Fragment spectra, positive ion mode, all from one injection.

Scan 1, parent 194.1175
58.0656  0.164 [C3H8N+]
59.0496  0.020
59.0690  0.006
60.0812  0.005
70.0653  0.007
89.0599  0.009
107.0490  0.017
135.0440  0.509 [C8H7O2+ (C3H9N lost)]
135.0800  0.005
136.0471  0.049
138.0663  0.018
141.9705  0.015
142.9778  0.007
149.0597  0.007
170.9731  0.036
194.1174  1.000 [precursor]
Call: Ion C11H16NO2+, likely [M]+ of C11H16NO2; structure open. Retention time: 64 s.
Structure candidates for C11H16NO2 [M]+, most likely first: 56% (4-carboxyphenyl)methyl-trimethylazanium, C[N+](C)(C)Cc1ccc(C(=O)O)cc1 | 6% (3-carboxyphenyl)methyl-trimethylazanium, C[N+](C)(C)Cc1cccc(C(=O)O)c1 | 38% not listed

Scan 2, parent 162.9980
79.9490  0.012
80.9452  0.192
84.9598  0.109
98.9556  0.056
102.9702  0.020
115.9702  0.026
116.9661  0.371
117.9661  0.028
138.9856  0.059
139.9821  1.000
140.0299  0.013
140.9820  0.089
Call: Reads as inorganic or metal-containing ion. Retention time: 73 s.

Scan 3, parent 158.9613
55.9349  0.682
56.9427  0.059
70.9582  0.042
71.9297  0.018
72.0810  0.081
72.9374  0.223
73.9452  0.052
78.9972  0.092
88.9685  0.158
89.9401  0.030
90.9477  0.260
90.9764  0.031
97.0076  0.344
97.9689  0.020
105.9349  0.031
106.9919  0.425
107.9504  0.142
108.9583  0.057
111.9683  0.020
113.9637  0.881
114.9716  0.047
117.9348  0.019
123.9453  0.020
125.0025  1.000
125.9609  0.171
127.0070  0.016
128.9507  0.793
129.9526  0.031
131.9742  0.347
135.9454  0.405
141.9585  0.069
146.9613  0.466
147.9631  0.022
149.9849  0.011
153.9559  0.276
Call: Reads as inorganic or metal-containing ion. Retention time: 74 s.

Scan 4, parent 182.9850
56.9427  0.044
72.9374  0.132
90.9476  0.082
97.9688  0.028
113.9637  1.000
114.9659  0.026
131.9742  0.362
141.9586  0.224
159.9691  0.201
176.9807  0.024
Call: Reads as inorganic or metal-containing ion. Retention time: 80 s.

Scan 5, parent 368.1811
60.0448  0.034
72.0811  0.044 [C4H10N+]
87.0554  0.118 [C3H7N2O+]
90.9766  0.142
136.0759  0.312 [C8H10NO+]
139.8267  0.032
178.0861  0.123 [C10H12NO2+]
183.9046  0.032
199.9906  0.029
223.1079  1.000 [C11H15N2O3+]
224.1108  0.129
232.9275  0.044
251.1037  0.065 [C12H15N2O4+]
299.1158  0.033
Call: Likely Ser-Tyr-Val, CC(C)C(NC(=O)C(Cc1ccc(O)cc1)NC(=O)C(N)CO)C(=O)O or a close isomer (C17H25N3O6, [M+H]+). Retention time: 80 s.
Structure candidates for C17H25N3O6 [M+H]+, most likely first: 73% Ser-Tyr-Val, CC(C)C(NC(=O)C(Cc1ccc(O)cc1)NC(=O)C(N)CO)C(=O)O | 7% Tyr-Ser-Val, CC(C)C(NC(=O)C(CO)NC(=O)C(N)Cc1ccc(O)cc1)C(=O)O | 20% not listed

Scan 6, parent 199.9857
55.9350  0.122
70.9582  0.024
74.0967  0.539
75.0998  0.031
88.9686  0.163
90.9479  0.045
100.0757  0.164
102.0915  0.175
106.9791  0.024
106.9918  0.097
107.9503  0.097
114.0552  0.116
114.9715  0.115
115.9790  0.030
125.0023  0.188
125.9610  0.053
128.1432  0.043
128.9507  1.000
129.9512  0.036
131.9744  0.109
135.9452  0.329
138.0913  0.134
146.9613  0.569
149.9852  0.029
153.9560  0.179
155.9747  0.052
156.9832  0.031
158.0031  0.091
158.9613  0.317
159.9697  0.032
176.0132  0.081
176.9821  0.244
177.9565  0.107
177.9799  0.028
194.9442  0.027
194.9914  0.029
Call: Reads as inorganic or metal-containing ion. Retention time: 80 s.

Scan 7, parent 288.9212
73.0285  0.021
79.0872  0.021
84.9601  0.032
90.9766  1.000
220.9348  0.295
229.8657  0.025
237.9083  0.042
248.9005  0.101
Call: Reads as inorganic or metal-containing ion. Retention time: 81 s.

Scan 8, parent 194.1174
58.0656  0.180 [C3H8N+]
59.0495  0.016
59.0690  0.006
60.0811  0.008
89.0599  0.008
107.0491  0.023 [C7H7O+ (C4H9NO lost)]
135.0440  0.539 [C8H7O2+ (C3H9N lost)]
136.0476  0.048
138.0663  0.009
141.9702  0.015
142.9782  0.009
170.9732  0.024
194.1175  1.000 [precursor]
Call: Ion C11H16NO2+, likely [M]+ of C11H16NO2; structure open. Retention time: 84 s.
Structure candidates for C11H16NO2 [M]+, most likely first: 57% (4-carboxyphenyl)methyl-trimethylazanium, C[N+](C)(C)Cc1ccc(C(=O)O)cc1 | 6% (3-carboxyphenyl)methyl-trimethylazanium, C[N+](C)(C)Cc1cccc(C(=O)O)c1 | 37% not listed

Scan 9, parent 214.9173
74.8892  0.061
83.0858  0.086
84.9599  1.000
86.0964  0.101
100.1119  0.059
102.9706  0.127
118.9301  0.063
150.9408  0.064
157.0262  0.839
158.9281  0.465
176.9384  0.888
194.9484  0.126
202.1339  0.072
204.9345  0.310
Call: Reads as inorganic or metal-containing ion. Retention time: 89 s.

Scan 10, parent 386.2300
72.0810  0.041 [C4H10N+]
95.0600  0.045 [C5H7N2+]
110.0715  0.372 [C5H8N3+]
112.0867  0.048 [C5H10N3+]
152.0714  0.050 [C8H10NO2+]
156.0769  0.169 [C6H10N3O2+]
223.2768  0.031
232.9285  0.081
340.2234  0.194 [C17H30N3O4+ (CH2O2 lost)]
386.2281  1.000 [precursor]
Call: Best ion formula, uncertain: C18H32N3O6+. Likely class: Carboxylic acids and derivatives. Retention time: 89 s.

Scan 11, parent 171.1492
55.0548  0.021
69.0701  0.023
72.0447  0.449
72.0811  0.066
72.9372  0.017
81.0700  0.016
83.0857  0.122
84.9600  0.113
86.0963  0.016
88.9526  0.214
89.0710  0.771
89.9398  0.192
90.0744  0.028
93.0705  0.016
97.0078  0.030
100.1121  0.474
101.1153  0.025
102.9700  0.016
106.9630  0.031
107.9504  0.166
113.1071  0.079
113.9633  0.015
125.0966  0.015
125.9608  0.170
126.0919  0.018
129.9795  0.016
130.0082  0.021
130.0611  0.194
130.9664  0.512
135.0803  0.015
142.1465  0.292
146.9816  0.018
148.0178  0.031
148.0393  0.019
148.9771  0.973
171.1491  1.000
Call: Ion C9H19N2O+, likely [M+H]+ of C9H18N2O; structure open. Retention time: 90 s.

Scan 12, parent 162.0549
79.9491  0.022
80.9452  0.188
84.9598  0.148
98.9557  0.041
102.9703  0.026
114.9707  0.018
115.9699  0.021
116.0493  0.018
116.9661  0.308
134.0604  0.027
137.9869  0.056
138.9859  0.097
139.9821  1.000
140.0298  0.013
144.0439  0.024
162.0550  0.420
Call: The ion is C9H8NO2+. May be an in-source fragment. Much of the strong signal is not assigned to this ion. Retention time: 90 s.

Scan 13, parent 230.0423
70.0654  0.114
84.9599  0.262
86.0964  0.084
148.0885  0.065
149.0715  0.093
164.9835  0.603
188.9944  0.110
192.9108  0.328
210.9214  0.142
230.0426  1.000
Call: Best ion formula, uncertain: C10H9NNaO4+. Another ion of the same compound would help confirm this. Retention time: 91 s.

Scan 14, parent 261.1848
56.0500  0.039
57.0703  0.252 [C4H9+]
67.0545  0.061 [C5H7+]
69.0703  0.060 [C5H9+]
70.9461  0.031
90.9766  0.139
95.9722  0.037
96.9152  0.036
109.1011  0.770 [C8H13+]
116.0516  0.046
126.0220  0.169
199.9907  0.034
205.1216  0.076 [C13H17O2+ (C4H8 lost)]
206.0487  0.060
237.9080  0.087
261.1846  1.000 [precursor]
Call: Best ion formula, uncertain: C17H25O2+. Retention time: 91 s.

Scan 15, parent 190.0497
80.9451  0.010
105.9630  0.026
116.9661  0.085
121.9664  0.032
130.0246  0.034
134.0600  0.032
139.9820  0.177
144.0448  0.014
148.0394  0.030
154.9690  0.014
162.0550  1.000 [C9H8NO2+ (CO lost)]
163.0585  0.144
165.9816  0.026
166.9807  0.056
167.9769  0.257
Call: [M+H]+ of C10H7NO3; best candidate, uncertain: Kynurenic acid, O=C(O)c1cc(=O)c2ccccc2[nH]1. Retention time: 92 s.
Structure candidates for C10H7NO3 [M+H]+, most likely first: 68% Kynurenic acid, O=C(O)c1cc(=O)c2ccccc2[nH]1 | 32% not listed

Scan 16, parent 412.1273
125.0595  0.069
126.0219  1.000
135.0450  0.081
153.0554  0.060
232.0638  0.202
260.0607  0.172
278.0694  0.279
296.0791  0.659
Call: Precursor loses C6H12O6 to 232.0638. Ranked ion formulas (unconfirmed): C15H26NO10S+ (score 0.34, explains 100%). Retention time: 93 s.

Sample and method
Species: Mus musculus
MS platform: Q Exactive
Preparation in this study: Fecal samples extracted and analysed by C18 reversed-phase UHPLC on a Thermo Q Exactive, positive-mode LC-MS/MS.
Sample metadata: latitude and longitude as deposited: 42.06 N, 87.67 W; time: before sleep disruption; material: feces; medium: high-fat diet; treatment: control (no sleep disruption); method: C18 RP UHPLC, Q Exactive, positive mode; strain: C57BL/6N
Dataset: ONR MouseStudy
Tags: Sleep Disruption
Repository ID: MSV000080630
